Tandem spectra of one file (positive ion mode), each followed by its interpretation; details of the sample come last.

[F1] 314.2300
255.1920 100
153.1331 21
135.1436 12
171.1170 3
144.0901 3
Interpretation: Tentative composition C17H32NO4+. A better scan would help confirm this. Much of the strong signal is not assigned to this ion. Elutes at 10.8 min.

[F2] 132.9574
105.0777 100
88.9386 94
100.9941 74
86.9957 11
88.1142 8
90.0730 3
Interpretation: Reads as inorganic or metal-containing ion. A better scan would help confirm this. Elutes at 10.8 min.

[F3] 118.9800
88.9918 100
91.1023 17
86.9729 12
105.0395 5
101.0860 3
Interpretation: Reads as inorganic or metal-containing ion. A better scan would help confirm this. Elutes at 10.8 min.

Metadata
Organism: Homo sapiens
MS platform: LTQ Orbitrap Velos (Thermo Scientific)
Material: maternal plasma
Project: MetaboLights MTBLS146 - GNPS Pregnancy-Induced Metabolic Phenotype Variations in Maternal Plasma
